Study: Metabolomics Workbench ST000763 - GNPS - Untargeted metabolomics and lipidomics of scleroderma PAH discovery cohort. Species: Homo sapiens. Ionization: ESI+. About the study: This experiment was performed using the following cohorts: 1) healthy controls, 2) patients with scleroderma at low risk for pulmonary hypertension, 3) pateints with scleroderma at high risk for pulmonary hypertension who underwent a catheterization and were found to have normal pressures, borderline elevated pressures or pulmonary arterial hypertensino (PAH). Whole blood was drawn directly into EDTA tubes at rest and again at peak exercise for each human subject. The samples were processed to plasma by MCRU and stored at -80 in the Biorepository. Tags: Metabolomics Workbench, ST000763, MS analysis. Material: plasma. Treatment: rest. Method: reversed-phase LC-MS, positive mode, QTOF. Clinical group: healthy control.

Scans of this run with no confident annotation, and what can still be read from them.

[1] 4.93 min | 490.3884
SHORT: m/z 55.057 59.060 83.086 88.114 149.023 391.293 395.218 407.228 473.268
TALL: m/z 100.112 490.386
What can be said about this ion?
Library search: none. Candidate ion formulas, none certain: C30H52NO4+ 0.46. Small ions: 100.112 C6H14N+, 83.086 C6H11+.

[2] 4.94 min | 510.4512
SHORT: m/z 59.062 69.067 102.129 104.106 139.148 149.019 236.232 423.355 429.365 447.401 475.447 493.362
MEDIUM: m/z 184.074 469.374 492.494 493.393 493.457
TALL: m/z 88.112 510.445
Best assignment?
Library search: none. Formula: undetermined. Small ions: 139.148 C10H19+, 102.129 C6H16N+, 88.112 C5H14N+.

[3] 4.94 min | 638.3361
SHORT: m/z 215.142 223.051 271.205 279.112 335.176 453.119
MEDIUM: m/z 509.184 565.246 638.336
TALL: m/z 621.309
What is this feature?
Best ion formula, uncertain: C33H54NO7P2+.
Structure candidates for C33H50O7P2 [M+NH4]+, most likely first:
  39% CC(C)(C)c1ccc(OP2OCC3(CO2)COP(=O)(Oc2ccc(C(C)(C)C)cc2C(C)(C)C)OC3)c(C(C)(C)C)c1
  61% other

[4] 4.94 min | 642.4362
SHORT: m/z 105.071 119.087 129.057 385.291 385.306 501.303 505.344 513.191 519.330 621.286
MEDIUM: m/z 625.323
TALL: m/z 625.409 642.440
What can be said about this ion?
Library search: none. Formula: undetermined. Neutral losses: NH3 to 625.409. Small ions: 105.071 C8H9+.

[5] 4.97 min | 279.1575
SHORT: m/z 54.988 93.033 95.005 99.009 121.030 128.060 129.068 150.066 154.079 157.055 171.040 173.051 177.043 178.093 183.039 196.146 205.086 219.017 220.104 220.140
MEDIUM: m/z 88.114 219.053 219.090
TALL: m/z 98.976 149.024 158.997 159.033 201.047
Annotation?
Likely calcium adduct ion: CaC10H27N2O4+.

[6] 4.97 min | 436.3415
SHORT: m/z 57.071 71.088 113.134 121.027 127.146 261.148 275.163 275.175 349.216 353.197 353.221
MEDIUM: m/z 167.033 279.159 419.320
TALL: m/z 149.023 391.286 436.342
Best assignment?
[M+NH4]+ of C26H42O4; probably Diisononyl phthalate, CC(C)CCCCCCOC(=O)c1ccccc1C(=O)OCCCCCCC(C)C or a near isomer. This scan alone may not settle the call.
Structure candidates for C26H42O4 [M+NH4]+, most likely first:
  71% Diisononyl phthalate, CC(C)CCCCCCOC(=O)c1ccccc1C(=O)OCCCCCCC(C)C
  6% Bis(3,5,5-trimethylhexyl) phthalate, CC(CCOC(=O)c1ccccc1C(=O)OCCC(C)CC(C)(C)C)CC(C)(C)C
  3% Dinonyl phthalate, CCCCCCCCCOC(=O)c1ccccc1C(=O)OCCCCCCCCC
  20% other

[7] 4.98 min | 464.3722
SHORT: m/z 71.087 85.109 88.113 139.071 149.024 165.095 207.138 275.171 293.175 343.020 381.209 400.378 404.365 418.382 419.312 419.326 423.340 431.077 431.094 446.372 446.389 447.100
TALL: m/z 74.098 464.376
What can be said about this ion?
Best ion formula, uncertain: C28H50NO4+. This scan alone may not settle the call.

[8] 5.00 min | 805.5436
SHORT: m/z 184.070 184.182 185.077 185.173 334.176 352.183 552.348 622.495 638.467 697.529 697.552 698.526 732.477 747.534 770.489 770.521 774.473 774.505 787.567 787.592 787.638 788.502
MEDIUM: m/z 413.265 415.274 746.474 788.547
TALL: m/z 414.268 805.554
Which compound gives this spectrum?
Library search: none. Formula: undetermined. Neutral losses: CH5N to 774.505, C3H9N to 746.474.

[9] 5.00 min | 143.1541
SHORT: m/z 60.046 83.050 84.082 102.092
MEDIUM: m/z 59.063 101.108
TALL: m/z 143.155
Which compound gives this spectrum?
Likely formula C8H18N2 ([M+H]+, ion C8H19N2+).

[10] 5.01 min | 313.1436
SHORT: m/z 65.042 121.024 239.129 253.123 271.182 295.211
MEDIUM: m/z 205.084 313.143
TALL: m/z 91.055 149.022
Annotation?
The ion is C19H21O4+. This scan alone may not settle the call.

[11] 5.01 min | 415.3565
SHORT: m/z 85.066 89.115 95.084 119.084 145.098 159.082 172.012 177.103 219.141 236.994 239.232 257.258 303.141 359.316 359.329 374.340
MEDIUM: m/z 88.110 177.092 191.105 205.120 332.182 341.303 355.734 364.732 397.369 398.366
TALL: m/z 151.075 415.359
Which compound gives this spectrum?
The ion is C28H47O2+. This scan alone may not settle the call.

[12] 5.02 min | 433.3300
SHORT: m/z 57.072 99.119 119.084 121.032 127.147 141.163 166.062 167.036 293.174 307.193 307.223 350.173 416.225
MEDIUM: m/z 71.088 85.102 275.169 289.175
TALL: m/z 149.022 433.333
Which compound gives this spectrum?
Best ion formula, uncertain: C27H45O4+. This scan alone may not settle the call.

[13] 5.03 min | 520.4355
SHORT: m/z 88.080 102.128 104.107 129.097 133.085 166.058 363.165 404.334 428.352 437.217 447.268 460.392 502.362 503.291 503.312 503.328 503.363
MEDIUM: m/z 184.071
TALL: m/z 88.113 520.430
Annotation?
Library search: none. Candidate ion formulas, none certain: C32H58NO4+ 0.39. Small ions: 88.113 C5H14N+.

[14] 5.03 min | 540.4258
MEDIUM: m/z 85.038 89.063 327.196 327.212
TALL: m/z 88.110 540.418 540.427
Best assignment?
Best ion formula, uncertain: C31H58NO6+. Another ion of the same compound would help confirm this.

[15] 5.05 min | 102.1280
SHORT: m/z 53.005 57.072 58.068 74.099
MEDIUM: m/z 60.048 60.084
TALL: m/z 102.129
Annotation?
Best ion formula, uncertain: C6H16N+.
